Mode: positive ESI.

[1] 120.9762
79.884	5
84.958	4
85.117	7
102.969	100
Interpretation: Reads as inorganic or metal-containing ion. A better scan would help confirm this. RT 224 s.

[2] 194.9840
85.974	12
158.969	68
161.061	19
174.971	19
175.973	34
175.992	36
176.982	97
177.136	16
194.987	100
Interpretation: Reads as inorganic or metal-containing ion. RT 242 s.

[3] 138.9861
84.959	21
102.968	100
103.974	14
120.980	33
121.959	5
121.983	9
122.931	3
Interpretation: Reads as inorganic or metal-containing ion. A better scan would help confirm this. RT 267 s.

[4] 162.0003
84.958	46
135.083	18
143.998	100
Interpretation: Reads as inorganic or metal-containing ion. A better scan would help confirm this. RT 272 s.

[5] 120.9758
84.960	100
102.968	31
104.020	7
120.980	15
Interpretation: Reads as inorganic or metal-containing ion. A better scan would help confirm this. RT 276 s.

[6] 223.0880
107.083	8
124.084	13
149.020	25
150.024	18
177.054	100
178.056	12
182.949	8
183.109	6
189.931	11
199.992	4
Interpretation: Reads as metal adduct ion. A better scan would help confirm this. RT 280 s.

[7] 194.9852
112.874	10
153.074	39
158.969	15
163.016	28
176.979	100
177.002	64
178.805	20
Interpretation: Reads as inorganic or metal-containing ion. A better scan would help confirm this. RT 286 s.

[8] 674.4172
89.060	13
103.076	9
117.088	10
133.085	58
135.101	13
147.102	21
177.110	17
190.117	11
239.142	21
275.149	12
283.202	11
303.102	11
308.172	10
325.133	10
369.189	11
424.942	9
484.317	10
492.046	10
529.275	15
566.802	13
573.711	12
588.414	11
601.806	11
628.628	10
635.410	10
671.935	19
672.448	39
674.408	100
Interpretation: Losses from the precursor: C3H2O3 to 588.414. By mass alone: 135.101 C6H15O3+, 89.060 C4H9O2+. Possible markers: 89.060 (polyethylene glycol unit). RT 314 s.

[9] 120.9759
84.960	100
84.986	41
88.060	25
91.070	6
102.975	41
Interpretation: Reads as inorganic or metal-containing ion. A better scan would help confirm this. RT 319 s.

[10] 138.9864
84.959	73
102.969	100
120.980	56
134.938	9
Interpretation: Reads as inorganic or metal-containing ion. A better scan would help confirm this. RT 336 s.

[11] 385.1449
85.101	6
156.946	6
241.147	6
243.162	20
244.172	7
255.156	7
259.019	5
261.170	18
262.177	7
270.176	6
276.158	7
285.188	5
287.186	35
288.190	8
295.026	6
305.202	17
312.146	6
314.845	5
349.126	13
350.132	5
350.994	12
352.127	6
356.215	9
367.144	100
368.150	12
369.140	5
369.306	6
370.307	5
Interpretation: Losses from the precursor: 2 H2O to 349.126. By mass alone: 85.101 C6H13+. RT 349 s.

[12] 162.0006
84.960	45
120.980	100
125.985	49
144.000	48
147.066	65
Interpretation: Reads as inorganic or metal-containing ion. A better scan would help confirm this. RT 355 s.

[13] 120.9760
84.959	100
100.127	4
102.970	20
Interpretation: Reads as inorganic or metal-containing ion. A better scan would help confirm this. RT 359 s.

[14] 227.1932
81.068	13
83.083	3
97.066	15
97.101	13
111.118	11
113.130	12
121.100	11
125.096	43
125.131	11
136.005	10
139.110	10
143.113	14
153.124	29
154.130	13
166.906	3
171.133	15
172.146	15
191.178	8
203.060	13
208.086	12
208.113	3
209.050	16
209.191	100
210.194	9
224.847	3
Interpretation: No annotation. RT 393 s.

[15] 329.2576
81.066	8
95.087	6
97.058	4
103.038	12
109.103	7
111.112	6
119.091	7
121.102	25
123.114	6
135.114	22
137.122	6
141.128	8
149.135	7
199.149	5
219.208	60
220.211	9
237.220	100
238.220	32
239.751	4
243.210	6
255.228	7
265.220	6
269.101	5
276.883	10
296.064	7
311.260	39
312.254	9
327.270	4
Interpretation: By mass alone: 121.102 C9H13+, 103.038 C4H7O3+, 95.087 C7H11+. RT 406 s.

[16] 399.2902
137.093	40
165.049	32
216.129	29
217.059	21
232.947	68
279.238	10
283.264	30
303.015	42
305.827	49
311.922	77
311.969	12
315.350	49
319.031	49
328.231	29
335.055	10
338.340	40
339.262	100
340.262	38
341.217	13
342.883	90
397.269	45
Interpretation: Tentative composition C24H40NaO3+. Another ion of the same compound would help confirm this. Some main peaks are unassigned, so the spectrum may be mixed. RT 409 s.

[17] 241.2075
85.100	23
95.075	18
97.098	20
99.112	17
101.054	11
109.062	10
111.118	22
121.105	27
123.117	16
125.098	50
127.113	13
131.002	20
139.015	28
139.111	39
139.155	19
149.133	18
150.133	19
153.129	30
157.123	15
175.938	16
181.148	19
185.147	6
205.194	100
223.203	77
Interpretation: Not annotated. RT 413 s.

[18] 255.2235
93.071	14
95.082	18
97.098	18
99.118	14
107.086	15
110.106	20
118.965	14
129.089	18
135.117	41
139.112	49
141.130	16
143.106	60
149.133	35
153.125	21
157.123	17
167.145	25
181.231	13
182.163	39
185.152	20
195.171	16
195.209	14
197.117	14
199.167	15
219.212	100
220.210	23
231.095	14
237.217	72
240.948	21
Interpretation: Unassigned. RT 426 s.

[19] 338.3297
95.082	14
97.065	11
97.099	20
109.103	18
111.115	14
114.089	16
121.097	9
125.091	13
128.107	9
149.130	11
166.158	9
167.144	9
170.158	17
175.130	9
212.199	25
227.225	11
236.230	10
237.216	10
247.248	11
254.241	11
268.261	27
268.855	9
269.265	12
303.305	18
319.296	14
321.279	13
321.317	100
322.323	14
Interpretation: By mass alone: 111.115 C8H15+, 109.103 C8H13+. RT 503 s.

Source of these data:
Organism: Homo sapiens
Mass spectrometer: maXis
Clinical group: healthy
Extract: ethanol-water 1:1
Material: facial skin swab
Method: C18 reverse phase, ESI positive, maXis
Dataset: Shiseido skin samples
